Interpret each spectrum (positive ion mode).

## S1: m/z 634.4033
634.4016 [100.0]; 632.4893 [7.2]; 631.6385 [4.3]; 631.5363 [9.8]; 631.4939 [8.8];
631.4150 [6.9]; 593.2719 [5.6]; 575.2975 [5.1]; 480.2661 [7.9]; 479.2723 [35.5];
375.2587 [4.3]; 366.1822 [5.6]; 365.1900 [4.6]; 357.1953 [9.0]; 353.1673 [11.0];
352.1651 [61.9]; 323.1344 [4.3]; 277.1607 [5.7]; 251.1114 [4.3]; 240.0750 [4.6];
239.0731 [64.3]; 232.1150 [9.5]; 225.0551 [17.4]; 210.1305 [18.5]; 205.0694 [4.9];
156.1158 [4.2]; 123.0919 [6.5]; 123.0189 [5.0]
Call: Small ions: 123.0919 C7H11N2+, 123.0189 C5H3N2O2+. Observed at 7.7 min.

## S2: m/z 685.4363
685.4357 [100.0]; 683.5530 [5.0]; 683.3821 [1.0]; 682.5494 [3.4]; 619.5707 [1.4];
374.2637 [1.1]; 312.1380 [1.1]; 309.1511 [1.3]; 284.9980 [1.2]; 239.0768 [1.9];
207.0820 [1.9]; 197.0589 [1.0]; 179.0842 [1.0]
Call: The ion is C42H63NaO4P+. Another ion of the same compound would help confirm this. Observed at 7.9 min.

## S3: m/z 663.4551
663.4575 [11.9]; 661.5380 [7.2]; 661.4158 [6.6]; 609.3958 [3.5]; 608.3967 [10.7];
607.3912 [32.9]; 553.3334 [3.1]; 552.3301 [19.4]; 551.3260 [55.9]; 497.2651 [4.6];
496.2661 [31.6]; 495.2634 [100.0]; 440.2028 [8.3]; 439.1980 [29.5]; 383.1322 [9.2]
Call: The ion is C42H64O4P+. Observed at 8.0 min.

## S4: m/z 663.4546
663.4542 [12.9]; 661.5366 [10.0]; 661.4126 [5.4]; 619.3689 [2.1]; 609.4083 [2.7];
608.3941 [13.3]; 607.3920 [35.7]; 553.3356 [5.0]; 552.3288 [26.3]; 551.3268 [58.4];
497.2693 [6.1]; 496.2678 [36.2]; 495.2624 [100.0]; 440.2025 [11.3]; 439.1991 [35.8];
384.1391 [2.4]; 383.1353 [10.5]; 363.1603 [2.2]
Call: The ion is C42H64O4P+. This scan alone may not settle the call. Observed at 8.0 min.

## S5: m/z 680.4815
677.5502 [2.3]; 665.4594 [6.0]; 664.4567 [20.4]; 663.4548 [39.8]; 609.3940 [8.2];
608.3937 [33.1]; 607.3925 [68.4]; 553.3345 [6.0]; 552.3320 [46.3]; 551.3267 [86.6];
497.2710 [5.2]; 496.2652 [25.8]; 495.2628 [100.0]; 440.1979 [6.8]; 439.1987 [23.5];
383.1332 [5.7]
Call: Ion formula probably C42H67NO4P+. Observed at 8.1 min.

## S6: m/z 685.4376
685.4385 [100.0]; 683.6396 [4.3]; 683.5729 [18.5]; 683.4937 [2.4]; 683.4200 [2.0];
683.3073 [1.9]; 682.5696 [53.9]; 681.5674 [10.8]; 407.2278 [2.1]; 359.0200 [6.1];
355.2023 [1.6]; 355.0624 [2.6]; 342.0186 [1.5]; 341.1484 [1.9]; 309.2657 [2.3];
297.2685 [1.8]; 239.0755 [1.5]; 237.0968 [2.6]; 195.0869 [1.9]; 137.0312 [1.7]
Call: The ion is C42H63NaO4P+. Another ion of the same compound would help confirm this. Observed at 8.6 min.

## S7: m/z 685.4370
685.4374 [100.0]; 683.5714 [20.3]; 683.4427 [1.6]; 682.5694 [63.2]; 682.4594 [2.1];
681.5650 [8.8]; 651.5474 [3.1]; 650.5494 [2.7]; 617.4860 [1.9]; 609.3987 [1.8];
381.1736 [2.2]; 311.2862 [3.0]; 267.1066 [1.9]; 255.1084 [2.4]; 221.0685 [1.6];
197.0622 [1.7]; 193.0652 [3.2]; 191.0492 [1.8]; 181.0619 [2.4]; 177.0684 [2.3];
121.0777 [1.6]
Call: The ion is C42H63NaO4P+. Another ion of the same compound would help confirm this. Observed at 8.6 min.

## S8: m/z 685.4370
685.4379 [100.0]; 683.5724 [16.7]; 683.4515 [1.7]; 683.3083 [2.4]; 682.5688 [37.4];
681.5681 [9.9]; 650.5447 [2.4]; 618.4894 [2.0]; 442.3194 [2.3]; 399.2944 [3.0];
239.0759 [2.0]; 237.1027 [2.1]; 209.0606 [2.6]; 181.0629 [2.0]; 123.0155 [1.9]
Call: The ion is C42H63NaO4P+. Another ion of the same compound would help confirm this. Observed at 8.7 min.

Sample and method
Source: Moorena sp.
Instrument: impact HD
Material: cyanobacterial biomass
Extract: dichloromethane-methanol (2:1)
Latitude and longitude as deposited: 14.28 S, 170.64 W
Setting: American Samoa
Project: Moorena bouillonii extracts
